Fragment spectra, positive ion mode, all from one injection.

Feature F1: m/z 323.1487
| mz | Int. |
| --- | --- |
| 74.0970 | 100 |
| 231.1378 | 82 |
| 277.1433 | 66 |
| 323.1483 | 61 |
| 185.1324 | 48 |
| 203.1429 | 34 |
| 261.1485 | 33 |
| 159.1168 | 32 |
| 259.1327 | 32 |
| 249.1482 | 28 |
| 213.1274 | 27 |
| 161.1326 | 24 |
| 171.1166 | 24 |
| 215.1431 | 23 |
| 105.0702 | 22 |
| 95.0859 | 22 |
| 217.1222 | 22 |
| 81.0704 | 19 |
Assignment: Ion C17H23O6+, likely [M+H]+ of C17H22O6; structure open. Observed at 4.5 min.
Peak assignments: 323.1483 = C17H23O6+ precursor; 277.1433 = C16H21O4+ loss of CH2O2; 261.1485 = C16H21O3+ loss of CH2O3; 259.1327 = C16H19O3+ loss of CH2O2 + H2O; 249.1482 = C15H21O3+ loss of C2H2O3; 231.1378 = C15H19O2+ loss of C2H4O4; 217.1222 = C14H17O2+ loss of C3H6O4; 215.1431 = C15H19O+ loss of C2H4O5; 213.1274 = C15H17O+ loss of C2H6O5; 203.1429 = C14H19O+ loss of C3H4O5; 185.1324 = C14H17+ loss of C3H6O6; 171.1166 = C13H15+ loss of C4H8O6; 161.1326 = C12H17+ loss of C5H6O6; 105.0702 = C8H9+; 95.0859 = C7H11+; 81.0704 = C6H9+
Ranked candidates for C17H22O6 [M+H]+: 0.07 CC(C)(C)C12CC3OC(=O)C4(CCCC34C13COC(=O)C3O)O2; 0.03 CC1CCC23C4C(=O)OC2(OC2OC(=O)C4C2(C)C3(C)C)C1O; 0.90 not listed

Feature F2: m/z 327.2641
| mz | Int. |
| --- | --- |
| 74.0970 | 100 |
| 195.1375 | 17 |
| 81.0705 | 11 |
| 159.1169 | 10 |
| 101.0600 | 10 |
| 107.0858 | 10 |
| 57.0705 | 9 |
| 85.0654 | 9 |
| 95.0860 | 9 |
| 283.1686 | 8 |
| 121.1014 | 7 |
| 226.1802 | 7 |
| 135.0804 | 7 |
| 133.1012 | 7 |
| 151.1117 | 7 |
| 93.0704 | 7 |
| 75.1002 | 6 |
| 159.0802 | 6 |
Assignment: Ion formula probably C18H35N2O3+. Another ion of the same compound would help confirm this. Observed at 4.5 min.
Peak assignments: 226.1802 = C13H24NO2+ loss of C5H11NO; 195.1375 = C12H19O2+ loss of C6H16N2O; 159.0802 = C11H11O+ loss of C7H24N2O2; 151.1117 = C10H15O+ loss of C8H20N2O2; 135.0804 = C9H11O+ loss of C9H24N2O2; 107.0858 = C8H11+; 101.0600 = C5H9O2+; 95.0860 = C7H11+; 93.0704 = C7H9+; 85.0654 = C5H9O+; 81.0705 = C6H9+; 74.0970 = C4H12N+; 57.0705 = C4H9+

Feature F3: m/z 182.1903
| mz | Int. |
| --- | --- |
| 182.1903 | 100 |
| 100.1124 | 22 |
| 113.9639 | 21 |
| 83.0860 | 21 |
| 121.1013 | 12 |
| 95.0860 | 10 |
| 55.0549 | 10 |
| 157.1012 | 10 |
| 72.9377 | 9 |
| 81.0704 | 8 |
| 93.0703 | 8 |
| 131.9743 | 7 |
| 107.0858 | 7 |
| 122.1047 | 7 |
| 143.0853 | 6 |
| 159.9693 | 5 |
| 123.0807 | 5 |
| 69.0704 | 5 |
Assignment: The ion is C12H24N+. This scan alone may not settle the call. Observed at 4.5 min.

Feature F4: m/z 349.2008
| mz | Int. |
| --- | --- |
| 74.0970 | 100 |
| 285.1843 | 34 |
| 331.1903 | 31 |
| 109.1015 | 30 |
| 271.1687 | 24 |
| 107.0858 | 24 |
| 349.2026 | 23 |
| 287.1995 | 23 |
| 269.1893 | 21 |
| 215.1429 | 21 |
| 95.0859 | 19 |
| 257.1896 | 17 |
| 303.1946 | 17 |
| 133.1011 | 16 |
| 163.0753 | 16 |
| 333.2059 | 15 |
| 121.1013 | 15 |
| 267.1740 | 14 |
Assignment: Ion C20H29O5+, likely [M+H]+ of C20H28O5; structure open. Observed at 4.5 min.
Peak assignments: 349.2026 = C20H29O5+ precursor; 331.1903 = C20H27O4+ loss of H2O; 271.1687 = C18H23O2+ loss of C2H6O3; 267.1740 = C19H23O+ loss of CH6O4; 257.1896 = C18H25O+ loss of C2H4O4; 215.1429 = C15H19O+ loss of C5H10O4; 163.0753 = C10H11O2+ loss of C10H18O3; 109.1015 = C8H13+; 107.0858 = C8H11+; 95.0859 = C7H11+

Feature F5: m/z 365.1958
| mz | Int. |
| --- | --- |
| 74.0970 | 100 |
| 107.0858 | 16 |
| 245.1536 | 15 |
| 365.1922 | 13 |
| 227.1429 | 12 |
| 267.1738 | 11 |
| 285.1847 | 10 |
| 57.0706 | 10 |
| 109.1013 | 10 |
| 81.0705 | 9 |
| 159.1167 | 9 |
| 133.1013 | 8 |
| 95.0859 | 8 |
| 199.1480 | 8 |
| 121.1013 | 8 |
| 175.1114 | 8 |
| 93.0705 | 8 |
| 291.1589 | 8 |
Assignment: Ion C20H29O6+, likely [M+H]+ of C20H28O6; structure open. Much of the strong signal is not assigned to this ion. Observed at 4.5 min.

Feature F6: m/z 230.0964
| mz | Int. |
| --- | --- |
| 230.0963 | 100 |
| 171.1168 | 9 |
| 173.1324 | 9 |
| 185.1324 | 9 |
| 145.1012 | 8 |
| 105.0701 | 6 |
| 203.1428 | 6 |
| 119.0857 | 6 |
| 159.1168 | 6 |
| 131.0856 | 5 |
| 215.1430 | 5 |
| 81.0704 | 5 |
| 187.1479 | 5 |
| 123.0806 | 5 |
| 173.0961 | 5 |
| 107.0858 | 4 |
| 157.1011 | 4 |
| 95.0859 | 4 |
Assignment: Low-mass fragments fit 123.0806 C8H11O+, 107.0858 C8H11+, 105.0701 C8H9+, 95.0859 C7H11+, 81.0704 C6H9+. Observed at 4.6 min.

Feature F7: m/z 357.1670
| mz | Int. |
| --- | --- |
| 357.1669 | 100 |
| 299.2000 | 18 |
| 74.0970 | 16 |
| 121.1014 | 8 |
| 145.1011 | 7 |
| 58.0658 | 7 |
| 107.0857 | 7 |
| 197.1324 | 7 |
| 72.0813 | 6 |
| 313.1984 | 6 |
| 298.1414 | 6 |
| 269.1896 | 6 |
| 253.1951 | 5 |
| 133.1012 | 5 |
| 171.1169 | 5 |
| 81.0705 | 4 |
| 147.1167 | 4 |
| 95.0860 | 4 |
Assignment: Ion formula probably C19H26NaO5+. Observed at 4.6 min.
Peak assignments: 357.1669 = C19H26NaO5+ precursor; 197.1324 = C15H17+ loss of C4H9NaO5; 171.1169 = C13H15+ loss of C6H11NaO5; 107.0857 = C8H11+; 95.0860 = C7H11+; 81.0705 = C6H9+

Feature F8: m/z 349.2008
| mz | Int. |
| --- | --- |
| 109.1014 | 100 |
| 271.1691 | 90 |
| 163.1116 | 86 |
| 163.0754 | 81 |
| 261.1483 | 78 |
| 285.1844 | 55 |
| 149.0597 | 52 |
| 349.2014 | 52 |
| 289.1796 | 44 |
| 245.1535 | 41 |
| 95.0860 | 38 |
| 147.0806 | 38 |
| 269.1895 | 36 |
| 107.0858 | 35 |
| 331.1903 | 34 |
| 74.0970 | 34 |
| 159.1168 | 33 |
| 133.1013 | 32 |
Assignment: Ion C20H29O5+, likely [M+H]+ of C20H28O5; structure open. Observed at 4.6 min.
Peak assignments: 349.2014 = C20H29O5+ precursor; 331.1903 = C20H27O4+ loss of H2O; 289.1796 = C18H25O3+ loss of C2H4O2; 285.1844 = C19H25O2+ loss of CH2O2 + H2O; 271.1691 = C18H23O2+ loss of C2H6O3; 269.1895 = C19H25O+ loss of CH4O4; 261.1483 = C16H21O3+ loss of C4H8O2; 245.1535 = C16H21O2+ loss of C4H8O3; 163.1116 = C11H15O+ loss of C9H14O4; 163.0754 = C10H11O2+ loss of C10H18O3; 149.0597 = C9H9O2+; 147.0806 = C10H11O+; 109.1014 = C8H13+; 107.0858 = C8H11+; 95.0860 = C7H11+

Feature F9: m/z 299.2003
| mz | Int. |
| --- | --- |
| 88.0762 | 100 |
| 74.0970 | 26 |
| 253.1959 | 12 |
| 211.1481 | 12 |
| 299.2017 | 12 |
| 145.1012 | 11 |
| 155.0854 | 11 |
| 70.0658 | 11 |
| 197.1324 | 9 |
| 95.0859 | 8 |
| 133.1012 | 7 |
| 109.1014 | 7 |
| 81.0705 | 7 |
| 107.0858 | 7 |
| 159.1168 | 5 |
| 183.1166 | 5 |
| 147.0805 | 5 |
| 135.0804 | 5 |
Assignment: Losses from the precursor: CH2O2 to 253.1959. Low-mass fragments fit 155.0854 C12H11+, 109.1014 C8H13+, 107.0858 C8H11+, 95.0859 C7H11+, 88.0762 C4H10NO+, 81.0705 C6H9+, 74.0970 C4H12N+. Observed at 4.6 min.

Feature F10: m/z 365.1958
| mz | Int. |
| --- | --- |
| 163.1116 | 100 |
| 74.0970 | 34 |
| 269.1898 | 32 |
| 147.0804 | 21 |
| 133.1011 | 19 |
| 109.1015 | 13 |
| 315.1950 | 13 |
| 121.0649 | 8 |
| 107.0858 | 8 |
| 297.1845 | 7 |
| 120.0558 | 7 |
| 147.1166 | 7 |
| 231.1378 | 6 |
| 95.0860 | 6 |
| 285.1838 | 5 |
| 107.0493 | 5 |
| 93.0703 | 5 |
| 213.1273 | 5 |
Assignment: Ion C20H29O6+, likely [M+H]+ of C20H28O6; structure open. Observed at 4.7 min.
Peak assignments: 269.1898 = C19H25O+ loss of CH4O5; 231.1378 = C15H19O2+ loss of C5H10O4; 213.1273 = C15H17O+ loss of C5H12O5; 163.1116 = C11H15O+; 147.0804 = C10H11O+; 121.0649 = C8H9O+; 109.1015 = C8H13+; 107.0858 = C8H11+; 107.0493 = C7H7O+; 95.0860 = C7H11+; 93.0703 = C7H9+

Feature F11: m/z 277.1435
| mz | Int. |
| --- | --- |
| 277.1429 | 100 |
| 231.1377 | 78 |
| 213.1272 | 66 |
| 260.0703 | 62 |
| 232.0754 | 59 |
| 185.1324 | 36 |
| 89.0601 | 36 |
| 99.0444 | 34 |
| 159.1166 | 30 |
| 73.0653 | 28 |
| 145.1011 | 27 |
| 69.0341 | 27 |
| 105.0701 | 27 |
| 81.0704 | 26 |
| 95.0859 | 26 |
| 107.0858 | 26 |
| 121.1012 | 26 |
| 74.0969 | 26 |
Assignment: Ion C16H21O4+, likely [M+H]+ of C16H20O4; structure open. Observed at 4.7 min.
Peak assignments: 277.1429 = C16H21O4+ precursor; 231.1377 = C15H19O2+ loss of CH2O2; 213.1272 = C15H17O+ loss of CH2O2 + H2O; 185.1324 = C14H17+ loss of C2H4O4; 107.0858 = C8H11+ loss of C8H10O4; 105.0701 = C8H9+ loss of C8H12O4; 99.0444 = C5H7O2+ loss of C11H14O2; 95.0859 = C7H11+ loss of C9H10O4; 81.0704 = C6H9+ loss of C10H12O4; 73.0653 = C4H9O+; 69.0341 = C4H5O+

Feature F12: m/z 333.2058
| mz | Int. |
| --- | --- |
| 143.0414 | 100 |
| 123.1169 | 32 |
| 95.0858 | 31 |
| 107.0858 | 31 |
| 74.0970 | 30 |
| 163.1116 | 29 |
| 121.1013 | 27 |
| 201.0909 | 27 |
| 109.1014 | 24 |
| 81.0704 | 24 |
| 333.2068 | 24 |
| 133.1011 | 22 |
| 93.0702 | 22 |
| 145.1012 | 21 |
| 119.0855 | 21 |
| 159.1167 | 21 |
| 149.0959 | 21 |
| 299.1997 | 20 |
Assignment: Ion C20H29O4+, likely [M+H]+ of C20H28O4; structure open. Observed at 4.8 min.
Peak assignments: 333.2068 = C20H29O4+ precursor; 201.0909 = C13H13O2+ loss of C7H16O2; 163.1116 = C11H15O+ loss of C9H14O3; 149.0959 = C10H13O+ loss of C10H16O3; 123.1169 = C9H15+; 119.0855 = C9H11+; 109.1014 = C8H13+; 107.0858 = C8H11+; 95.0858 = C7H11+; 93.0702 = C7H9+; 81.0704 = C6H9+

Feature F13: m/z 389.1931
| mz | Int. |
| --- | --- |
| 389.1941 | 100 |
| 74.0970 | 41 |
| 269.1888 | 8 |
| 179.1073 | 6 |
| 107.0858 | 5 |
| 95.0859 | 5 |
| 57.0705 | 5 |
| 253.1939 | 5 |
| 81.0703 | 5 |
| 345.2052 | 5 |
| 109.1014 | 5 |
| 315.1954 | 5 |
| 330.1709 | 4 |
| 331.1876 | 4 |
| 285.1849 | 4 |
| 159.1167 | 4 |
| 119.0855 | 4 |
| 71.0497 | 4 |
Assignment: Ion C20H30NaO6+, likely [M+Na]+ of C20H30O6; structure open. Observed at 4.8 min.
Peak assignments: 389.1941 = C20H30NaO6+ precursor; 345.2052 = C19H30NaO4+ loss of CO2; 331.1876 = C18H28NaO4+ loss of C2H2O2; 315.1954 = C20H27O3+ loss of H3NaO3; 285.1849 = C19H25O2+ loss of CH5NaO4; 269.1888 = C17H26NaO+ loss of C3H4O5; 179.1073 = C11H15O2+; 119.0855 = C9H11+; 109.1014 = C8H13+; 107.0858 = C8H11+; 95.0859 = C7H11+; 81.0703 = C6H9+; 71.0497 = C4H7O+; 57.0705 = C4H9+

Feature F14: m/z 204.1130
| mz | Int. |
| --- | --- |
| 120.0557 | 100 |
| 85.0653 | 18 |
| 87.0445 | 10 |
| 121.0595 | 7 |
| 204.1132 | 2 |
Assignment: Ion C11H14N3O+, likely [M+H]+ of C11H13N3O; structure open. Observed at 4.8 min.
Peak assignments: 204.1132 = C11H14N3O+ precursor; 120.0557 = C6H6N3+ loss of C5H8O; 85.0653 = C5H9O+ loss of C6H5N3

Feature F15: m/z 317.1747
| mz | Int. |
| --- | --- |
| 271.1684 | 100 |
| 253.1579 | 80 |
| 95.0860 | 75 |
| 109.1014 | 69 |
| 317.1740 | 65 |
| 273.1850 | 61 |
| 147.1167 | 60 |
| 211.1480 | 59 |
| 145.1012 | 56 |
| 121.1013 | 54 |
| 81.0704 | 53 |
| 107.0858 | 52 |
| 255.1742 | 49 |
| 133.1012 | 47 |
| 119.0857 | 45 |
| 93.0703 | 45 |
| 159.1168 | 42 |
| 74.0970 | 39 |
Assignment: Ion C19H25O4+, likely [M+H]+ of C19H24O4; structure open. Observed at 4.9 min.
Peak assignments: 317.1740 = C19H25O4+ precursor; 273.1850 = C18H25O2+ loss of CO2; 255.1742 = C18H23O+ loss of CH2O3; 211.1480 = C16H19+ loss of C3H6O4; 119.0857 = C9H11+ loss of C10H14O4; 109.1014 = C8H13+; 107.0858 = C8H11+; 95.0860 = C7H11+; 93.0703 = C7H9+; 81.0704 = C6H9+
Ranked candidates for C19H24O4 [M+H]+: 0.06 gibberellin A9, C=C1CC23CC1CCC2C12CCCC(C)(C(=O)O1)C2C3C(=O)O; 0.04 CC1(C(=O)O)CCCC2(C)C3C=CC(=CC(=O)O)C=C3CCC12; 0.04 CC12CCCC34C(OC1=O)OC(CC23)C12CCC(CC1=O)CC24; 0.86 not listed

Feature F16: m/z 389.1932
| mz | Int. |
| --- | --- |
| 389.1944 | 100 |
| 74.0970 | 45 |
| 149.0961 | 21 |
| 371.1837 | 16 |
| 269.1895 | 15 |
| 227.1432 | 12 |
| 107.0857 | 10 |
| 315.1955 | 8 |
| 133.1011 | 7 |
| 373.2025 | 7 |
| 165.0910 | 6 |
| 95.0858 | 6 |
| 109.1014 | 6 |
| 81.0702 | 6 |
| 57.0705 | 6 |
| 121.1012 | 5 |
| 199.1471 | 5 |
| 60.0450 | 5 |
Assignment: Ion C20H30NaO6+, likely [M+Na]+ of C20H30O6; structure open. Observed at 4.9 min.
Peak assignments: 389.1944 = C20H30NaO6+ precursor; 371.1837 = C20H28NaO5+ loss of H2O; 315.1955 = C20H27O3+ loss of H3NaO3; 269.1895 = C19H25O+ loss of CH5NaO5; 227.1432 = C16H19O+ loss of C4H11NaO5; 165.0910 = C10H13O2+; 149.0961 = C10H13O+; 109.1014 = C8H13+; 107.0857 = C8H11+; 95.0858 = C7H11+; 81.0702 = C6H9+; 57.0705 = C4H9+

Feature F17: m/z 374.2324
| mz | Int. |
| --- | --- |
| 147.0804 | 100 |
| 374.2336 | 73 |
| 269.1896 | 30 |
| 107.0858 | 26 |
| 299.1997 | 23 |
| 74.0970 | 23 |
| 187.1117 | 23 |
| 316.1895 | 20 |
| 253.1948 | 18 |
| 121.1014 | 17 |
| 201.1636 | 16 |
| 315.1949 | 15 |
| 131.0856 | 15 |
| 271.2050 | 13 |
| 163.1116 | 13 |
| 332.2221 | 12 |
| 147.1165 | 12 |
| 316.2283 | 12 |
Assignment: Ion C22H32NO4+, likely [M+H]+ of C22H31NO4; structure open. Observed at 4.9 min.
Peak assignments: 374.2336 = C22H32NO4+ precursor; 332.2221 = C20H30NO3+ loss of C2H2O; 316.2283 = C20H30NO2+ loss of C2H2O2; 269.1896 = C19H25O+ loss of C3H7NO3; 253.1948 = C19H25+ loss of C3H7NO4; 201.1636 = C15H21+ loss of C7H11NO4; 187.1117 = C13H15O+ loss of C9H17NO3; 163.1116 = C11H15O+; 147.0804 = C10H11O+; 107.0858 = C8H11+; 74.0970 = C4H12N+

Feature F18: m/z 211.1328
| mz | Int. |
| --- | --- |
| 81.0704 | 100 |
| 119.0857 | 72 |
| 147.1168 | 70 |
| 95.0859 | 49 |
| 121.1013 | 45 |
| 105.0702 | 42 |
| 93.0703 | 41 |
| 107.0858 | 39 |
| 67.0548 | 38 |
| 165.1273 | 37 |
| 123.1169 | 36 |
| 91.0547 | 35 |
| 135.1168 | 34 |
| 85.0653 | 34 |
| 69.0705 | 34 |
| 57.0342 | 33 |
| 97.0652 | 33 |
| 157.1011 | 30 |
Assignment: A weak lead: FA 12:2;O2, C12H20O4, [M+H-H2O]+. Observed at 4.9 min.
Peak assignments: 165.1273 = C11H17O+ loss of CH2O2; 157.1011 = C12H13+ loss of 3 H2O; 135.1168 = C10H15+ loss of C2H4O3; 123.1169 = C9H15+ loss of C3H4O3; 119.0857 = C9H11+ loss of C3H8O3; 107.0858 = C8H11+ loss of C4H8O3; 105.0702 = C8H9+ loss of C4H10O3; 97.0652 = C6H9O+ loss of C6H10O2; 95.0859 = C7H11+ loss of C5H8O3; 93.0703 = C7H9+ loss of C5H10O3; 91.0547 = C7H7+ loss of C5H12O3; 85.0653 = C5H9O+ loss of C7H10O2; 81.0704 = C6H9+ loss of C6H10O3; 69.0705 = C5H9+ loss of C7H10O3; 67.0548 = C5H7+ loss of C7H12O3; 57.0342 = C3H5O+ loss of C9H14O2

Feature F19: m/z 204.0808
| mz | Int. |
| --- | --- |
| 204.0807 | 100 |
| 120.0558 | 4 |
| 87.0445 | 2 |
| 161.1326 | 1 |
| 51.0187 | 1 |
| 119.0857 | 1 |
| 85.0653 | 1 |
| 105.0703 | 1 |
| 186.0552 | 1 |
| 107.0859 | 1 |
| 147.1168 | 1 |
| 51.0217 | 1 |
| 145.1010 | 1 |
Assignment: Low-mass fragments fit 107.0859 C8H11+, 87.0445 C4H7O2+, 85.0653 C5H9O+. Observed at 5.0 min.

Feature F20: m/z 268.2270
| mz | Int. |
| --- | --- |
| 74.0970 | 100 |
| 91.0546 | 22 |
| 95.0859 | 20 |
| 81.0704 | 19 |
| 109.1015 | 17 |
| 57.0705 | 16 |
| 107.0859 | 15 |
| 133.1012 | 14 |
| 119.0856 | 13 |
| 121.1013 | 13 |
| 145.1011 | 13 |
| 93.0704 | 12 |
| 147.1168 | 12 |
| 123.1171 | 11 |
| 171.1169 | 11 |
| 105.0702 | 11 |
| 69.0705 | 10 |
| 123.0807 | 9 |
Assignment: Ion formula probably C16H30NO2+. Observed at 5.0 min.
Peak assignments: 123.1171 = C9H15+ loss of C7H15NO2; 123.0807 = C8H11O+ loss of C8H19NO; 119.0856 = C9H11+ loss of C7H19NO2; 109.1015 = C8H13+ loss of C8H17NO2; 107.0859 = C8H11+ loss of C8H19NO2; 105.0702 = C8H9+ loss of C8H21NO2; 95.0859 = C7H11+ loss of C9H19NO2; 93.0704 = C7H9+ loss of C9H21NO2; 91.0546 = C7H7+ loss of C9H23NO2; 81.0704 = C6H9+ loss of C10H21NO2; 69.0705 = C5H9+ loss of C11H21NO2; 57.0705 = C4H9+

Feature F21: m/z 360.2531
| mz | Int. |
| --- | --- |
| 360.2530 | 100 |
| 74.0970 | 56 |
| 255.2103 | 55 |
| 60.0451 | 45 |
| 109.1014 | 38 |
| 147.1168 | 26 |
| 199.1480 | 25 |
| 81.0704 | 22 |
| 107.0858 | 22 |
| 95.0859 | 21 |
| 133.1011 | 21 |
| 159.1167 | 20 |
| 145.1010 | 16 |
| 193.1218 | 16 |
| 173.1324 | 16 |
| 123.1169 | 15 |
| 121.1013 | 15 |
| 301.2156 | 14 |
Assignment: Ion C22H34NO3+, likely [M+H]+ of C22H33NO3; structure open. Likely class: Prenol lipids. Observed at 5.0 min.
Peak assignments: 360.2530 = C22H34NO3+ precursor; 255.2103 = C19H27+ loss of C3H7NO3; 199.1480 = C15H19+ loss of C7H15NO3; 193.1218 = C12H17O2+ loss of C10H17NO; 173.1324 = C13H17+ loss of C9H17NO3; 123.1169 = C9H15+; 109.1014 = C8H13+; 107.0858 = C8H11+; 95.0859 = C7H11+; 81.0704 = C6H9+; 74.0970 = C4H12N+; 60.0451 = C2H6NO+

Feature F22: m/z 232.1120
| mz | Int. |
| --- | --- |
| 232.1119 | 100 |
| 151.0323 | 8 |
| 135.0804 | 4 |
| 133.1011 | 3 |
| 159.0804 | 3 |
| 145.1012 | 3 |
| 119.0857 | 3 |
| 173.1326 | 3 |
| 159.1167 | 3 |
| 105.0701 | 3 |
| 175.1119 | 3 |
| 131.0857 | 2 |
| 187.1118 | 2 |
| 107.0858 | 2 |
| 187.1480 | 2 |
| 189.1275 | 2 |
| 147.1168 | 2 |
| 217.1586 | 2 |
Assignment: Low-mass fragments fit 107.0858 C8H11+. Observed at 5.0 min.

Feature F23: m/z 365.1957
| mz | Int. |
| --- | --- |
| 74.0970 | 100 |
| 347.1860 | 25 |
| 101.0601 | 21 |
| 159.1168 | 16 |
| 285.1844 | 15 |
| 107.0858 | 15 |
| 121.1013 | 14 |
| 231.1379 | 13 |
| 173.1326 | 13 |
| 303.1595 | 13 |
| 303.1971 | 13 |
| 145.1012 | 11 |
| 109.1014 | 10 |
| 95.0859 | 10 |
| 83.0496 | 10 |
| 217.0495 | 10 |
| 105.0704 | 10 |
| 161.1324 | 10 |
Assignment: Ion C20H29O6+, likely [M+H]+ of C20H28O6; structure open. Observed at 5.1 min.
Peak assignments: 347.1860 = C20H27O5+ loss of H2O; 303.1595 = C18H23O4+ loss of C2H6O2; 285.1844 = C19H25O2+ loss of CH4O4; 231.1379 = C15H19O2+ loss of C5H10O4; 173.1326 = C13H17+ loss of C7H12O6; 161.1324 = C12H17+; 109.1014 = C8H13+; 107.0858 = C8H11+; 105.0704 = C8H9+; 101.0601 = C5H9O2+; 95.0859 = C7H11+; 83.0496 = C5H7O+

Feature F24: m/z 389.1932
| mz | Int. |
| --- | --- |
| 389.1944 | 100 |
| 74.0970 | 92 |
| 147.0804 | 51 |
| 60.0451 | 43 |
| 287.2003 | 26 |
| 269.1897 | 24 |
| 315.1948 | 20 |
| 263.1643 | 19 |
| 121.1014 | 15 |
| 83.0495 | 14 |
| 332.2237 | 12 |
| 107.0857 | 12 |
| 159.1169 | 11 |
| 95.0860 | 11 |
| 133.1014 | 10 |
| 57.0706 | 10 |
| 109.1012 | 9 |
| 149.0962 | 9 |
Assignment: Ion formula probably C20H30NaO6+. Observed at 5.1 min.
Peak assignments: 389.1944 = C20H30NaO6+ precursor; 287.2003 = C19H27O2+ loss of CH3NaO4; 269.1897 = C19H25O+ loss of CH5NaO5; 263.1643 = C16H23O3+ loss of C4H7NaO3; 149.0962 = C10H13O+; 147.0804 = C10H11O+; 109.1012 = C8H13+; 107.0857 = C8H11+; 95.0860 = C7H11+; 83.0495 = C5H7O+; 57.0706 = C4H9+

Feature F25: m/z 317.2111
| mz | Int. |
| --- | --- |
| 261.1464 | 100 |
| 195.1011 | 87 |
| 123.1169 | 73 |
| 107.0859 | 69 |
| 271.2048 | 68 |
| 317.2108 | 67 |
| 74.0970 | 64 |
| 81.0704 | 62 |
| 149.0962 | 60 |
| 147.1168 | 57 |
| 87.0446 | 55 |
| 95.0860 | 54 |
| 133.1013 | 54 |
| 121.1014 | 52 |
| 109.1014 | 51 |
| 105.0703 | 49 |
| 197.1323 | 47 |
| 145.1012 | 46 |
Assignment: Ion C20H29O3+, likely [M+H]+ of C20H28O3; structure open. Observed at 5.1 min.
Peak assignments: 317.2108 = C20H29O3+ precursor; 197.1323 = C15H17+ loss of C5H12O3; 195.1011 = C11H15O3+ loss of C9H14; 149.0962 = C10H13O+ loss of C10H16O2; 123.1169 = C9H15+ loss of C11H14O3; 109.1014 = C8H13+; 107.0859 = C8H11+; 105.0703 = C8H9+; 95.0860 = C7H11+; 87.0446 = C4H7O2+; 81.0704 = C6H9+
Ranked candidates for C20H28O3 [M+H]+: 0.44 CC(C)(O)c1ccc2c(c1)CCC1C(C)(C(=O)O)CCCC21C; 0.18 C=CC1(C)CC2CCC3C(C)(C(=O)O)CCCC3(C)C2=CC1=O; 0.11 12-hydroxy-kaura-9(11),16-dien-18-oic acid, C=C1CC23CCC4C(C)(C(=O)O)CCCC4(C)C2=CC(O)C1C3; 0.07 CC(C)c1ccc2c(c1)C(O)CC1C(C)(C(=O)O)CCCC21C; 0.20 not listed

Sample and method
Source given for the study: environmental samples
Acquired on: Q Exactive HF
Preparation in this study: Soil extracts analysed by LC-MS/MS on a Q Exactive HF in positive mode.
Material: forest soil
Method: positive mode LC-MS/MS, Q Exactive HF
Setting: forest
Study: Tuebingen Forest Soil Meta-Metabolome
Repository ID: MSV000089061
